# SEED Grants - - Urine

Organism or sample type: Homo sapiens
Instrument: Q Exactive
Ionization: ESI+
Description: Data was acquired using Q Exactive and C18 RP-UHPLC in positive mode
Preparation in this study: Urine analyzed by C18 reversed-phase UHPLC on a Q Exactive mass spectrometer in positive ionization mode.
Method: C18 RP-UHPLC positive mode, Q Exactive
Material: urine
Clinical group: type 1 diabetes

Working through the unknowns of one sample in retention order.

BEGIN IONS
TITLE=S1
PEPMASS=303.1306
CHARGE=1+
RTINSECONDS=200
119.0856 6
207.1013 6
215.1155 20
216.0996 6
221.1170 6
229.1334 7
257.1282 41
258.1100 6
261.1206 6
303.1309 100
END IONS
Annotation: The ion is C14H20N2NaO4+. This ion alone may not settle the call. Estimated probability 0.91.
Fragment ions: 303.1309 precursor; 261.1206 C12H18N2NaO3+; 258.1100 C13H17NNaO3+; 229.1334 C14H17N2O+; 221.1170 C13H17O3+; 216.0996 C11H15NNaO2+; 215.1155 C11H16N2NaO+; 207.1013 C12H15O3+; 119.0856 C9H11+

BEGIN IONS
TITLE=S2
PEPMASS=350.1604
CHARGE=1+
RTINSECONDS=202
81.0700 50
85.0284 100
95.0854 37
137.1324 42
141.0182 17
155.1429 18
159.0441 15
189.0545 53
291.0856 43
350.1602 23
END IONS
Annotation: Best ion formula, uncertain: C18H24NO6+. Estimated probability 0.75.
Fragment ions: 350.1602 precursor; 291.0856 C15H15O6+; 189.0545 C11H9O3+; 159.0441 C10H7O2+; 155.1429 C10H19O+; 141.0182 C6H5O4+; 137.1324 C10H17+; 95.0854 C7H11+; 85.0284 C4H5O2+; 81.0700 C6H9+

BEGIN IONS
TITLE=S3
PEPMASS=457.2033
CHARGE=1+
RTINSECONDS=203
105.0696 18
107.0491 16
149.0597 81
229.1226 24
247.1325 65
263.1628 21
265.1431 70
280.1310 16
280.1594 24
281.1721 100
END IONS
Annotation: Best ion formula, uncertain: C20H34NaO10+. This ion alone may not settle the call. Estimated probability 0.66.
Fragment ions: 281.1721 C14H26NaO4+; 265.1431 C15H21O4+; 263.1628 C16H23O3+; 247.1325 C15H19O3+; 229.1226 C15H17O2+; 149.0597 C9H9O2+; 107.0491 C7H7O+; 105.0696 C8H9+
